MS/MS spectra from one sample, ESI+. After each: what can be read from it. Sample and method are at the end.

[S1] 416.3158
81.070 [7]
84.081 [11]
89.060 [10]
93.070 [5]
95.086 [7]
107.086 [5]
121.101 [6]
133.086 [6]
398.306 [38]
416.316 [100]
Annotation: Ion C26H42NO3+, likely [M+H]+ of C26H41NO3; structure open. RT 223 s.
Annotated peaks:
  416.316: C26H42NO3+ precursor
  398.306: C26H40NO2+ (loss of H2O)
  107.086: C8H11+
  95.086: C7H11+
  93.070: C7H9+
  84.081: C5H10N+
  81.070: C6H9+

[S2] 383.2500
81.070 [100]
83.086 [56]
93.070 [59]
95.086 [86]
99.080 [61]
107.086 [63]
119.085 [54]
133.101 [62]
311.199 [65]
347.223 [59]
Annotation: Low-mass fragments fit 133.101 C10H13+, 119.085 C9H11+, 107.086 C8H11+, 95.086 C7H11+, 93.070 C7H9+, 83.086 C6H11+, 81.070 C6H9+. RT 224 s.

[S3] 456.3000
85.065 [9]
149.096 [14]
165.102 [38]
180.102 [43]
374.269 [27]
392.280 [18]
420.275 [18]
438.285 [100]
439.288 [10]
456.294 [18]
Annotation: No confident match or formula. RT 224 s.

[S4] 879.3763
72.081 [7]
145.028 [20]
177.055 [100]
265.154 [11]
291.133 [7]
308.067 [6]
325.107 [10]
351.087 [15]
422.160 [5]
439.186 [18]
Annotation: Ion C48H55N4O12+, likely [M+H]+ of C48H54N4O12; structure open. RT 230 s.
Annotated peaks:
  439.186: C24H27N2O6+
  422.160: C24H24NO6+
  308.067: C16H10N3O4+
  291.133: C15H19N2O4+
  265.154: C14H21N2O3+
  177.055: C10H9O3+
  145.028: C9H5O2+
  72.081: C4H10N+

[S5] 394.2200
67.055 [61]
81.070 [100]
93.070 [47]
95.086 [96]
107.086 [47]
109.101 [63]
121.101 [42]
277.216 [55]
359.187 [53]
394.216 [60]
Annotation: Ion C21H32NO6+, likely [M+H]+ of C21H31NO6; structure open. This scan alone may not settle the call. RT 230 s.
Annotated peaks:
  359.187: C21H27O5+ (loss of H2O + NH3)
  277.216: C18H29O2+
  109.101: C8H13+
  107.086: C8H11+
  95.086: C7H11+
  93.070: C7H9+
  81.070: C6H9+
  67.055: C5H7+

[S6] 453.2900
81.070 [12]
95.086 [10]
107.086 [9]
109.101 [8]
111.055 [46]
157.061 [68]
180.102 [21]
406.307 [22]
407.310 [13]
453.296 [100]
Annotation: Low-mass fragments fit 111.055 C5H7N2O+, 109.101 C8H13+, 107.086 C8H11+, 95.086 C7H11+, 81.070 C6H9+. RT 231 s.

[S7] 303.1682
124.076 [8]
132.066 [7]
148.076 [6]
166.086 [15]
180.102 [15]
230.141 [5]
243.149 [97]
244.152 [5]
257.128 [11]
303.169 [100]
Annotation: [M+H]+ of C17H22N2O3; a weak lead is CCC1=C(C)C(=O)NC1=Cc1[nH]c(C)c(CCC(=O)O)c1C or something close to it. RT 234 s.
Annotated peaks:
  303.169: C17H23N2O3+ precursor
  257.128: C15H17N2O2+ (loss of C2H6O)
  243.149: C15H19N2O+ (loss of C2H4O2)
  180.102: C10H14NO2+
  166.086: C9H12NO2+
  148.076: C9H10NO+
  132.066: C5H10NO3+
  124.076: C7H10NO+
Structure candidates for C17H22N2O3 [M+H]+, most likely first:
  CCC1=C(C)C(=O)NC1=Cc1[nH]c(C)c(CCC(=O)O)c1C: 29%
  CCC1=C(CC)C(=Cc2[nH]cc(CCC(=O)O)c2C)NC1=O: 5%
  CCC1=C(C)C(=O)NC1=Cc1cc(C)c(CCCC(=O)O)[nH]1: 4%
  something else: 62%

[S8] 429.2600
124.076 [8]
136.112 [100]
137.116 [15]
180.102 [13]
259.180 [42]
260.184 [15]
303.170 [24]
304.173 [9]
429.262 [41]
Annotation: Tentative composition C24H38NaO5+. This scan alone may not settle the call. Some main peaks are unassigned, so the spectrum may be mixed. RT 235 s.

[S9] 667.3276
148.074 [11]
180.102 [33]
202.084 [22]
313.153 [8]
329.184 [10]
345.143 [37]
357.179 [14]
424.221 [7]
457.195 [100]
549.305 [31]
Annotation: Unknown. RT 236 s.

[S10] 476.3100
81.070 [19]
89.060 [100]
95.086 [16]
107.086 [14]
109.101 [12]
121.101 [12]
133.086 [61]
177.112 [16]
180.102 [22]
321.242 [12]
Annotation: Low-mass fragments fit 109.101 C8H13+, 107.086 C8H11+, 95.086 C7H11+, 89.060 C4H9O2+, 81.070 C6H9+. Ranked ion formulas (unconfirmed): C22H48NNaO6P+ (92% of fragment height). RT 236 s.

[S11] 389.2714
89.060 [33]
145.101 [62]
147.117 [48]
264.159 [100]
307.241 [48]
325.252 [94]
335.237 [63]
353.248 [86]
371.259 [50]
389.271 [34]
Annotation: Composition C24H37O4+; not identified further. This scan alone may not settle the call. RT 236 s.
Annotated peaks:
  389.271: C24H37O4+ precursor
  371.259: C24H35O3+ (loss of H2O)
  353.248: C24H33O2+ (loss of 2 H2O)
  335.237: C24H31O+ (loss of 3 H2O)
  325.252: C23H33O+ (loss of CH2O2 + H2O)
  307.241: C23H31+ (loss of CH6O4)
  147.117: C11H15+
  145.101: C11H13+

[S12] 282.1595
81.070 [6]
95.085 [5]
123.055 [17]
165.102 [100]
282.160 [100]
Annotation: Ion C17H20N3O+, likely [M+H]+ of C17H19N3O; structure open. RT 238 s.
Annotated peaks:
  282.160: C17H20N3O+ precursor
  165.102: C9H13N2O+
  123.055: C6H7N2O+
  95.085: C7H11+
  81.070: C6H9+
Structure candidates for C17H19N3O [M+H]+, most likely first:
  6-(1H-indol-3-ylmethyl)-3-(2-methylpropyl)-1H-pyrazin-2-one, CC(C)Cc1ncc(Cc2c[nH]c3ccccc23)[nH]c1=O: 44%
  3-butan-2-yl-6-(1H-indol-3-ylmethyl)-1H-pyrazin-2-one, CCC(C)c1ncc(Cc2c[nH]c3ccccc23)[nH]c1=O: 8%
  something else: 48%

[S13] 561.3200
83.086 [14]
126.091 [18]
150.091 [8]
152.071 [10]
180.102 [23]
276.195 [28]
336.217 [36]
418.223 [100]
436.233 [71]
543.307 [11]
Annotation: Low-mass fragments fit 83.086 C6H11+. Ranked ion formulas (unconfirmed): C30H45N2O8+ (93% of fragment height). RT 238 s.

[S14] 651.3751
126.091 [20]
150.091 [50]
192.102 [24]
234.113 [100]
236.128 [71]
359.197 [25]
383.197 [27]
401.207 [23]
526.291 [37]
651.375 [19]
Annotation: Tentative composition C33H56NaO11+. This scan alone may not settle the call. Some main peaks are unassigned, so the spectrum may be mixed. RT 239 s.

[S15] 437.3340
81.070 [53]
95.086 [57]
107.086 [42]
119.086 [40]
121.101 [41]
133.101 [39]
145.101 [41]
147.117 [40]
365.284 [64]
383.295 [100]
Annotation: Low-mass fragments fit 147.117 C11H15+, 145.101 C11H13+, 133.101 C10H13+, 119.086 C9H11+, 107.086 C8H11+, 95.086 C7H11+, 81.070 C6H9+. RT 241 s.

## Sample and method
Organism or sample type: Homo sapiens
Mass spectrometer: Q Exactive
Clinical group: healthy
Material: feces
Extract: ethanol-water (9:1)
Method: C18 positive ESI, Q Exactive
Data set: Amerindians UrbanizationGradient
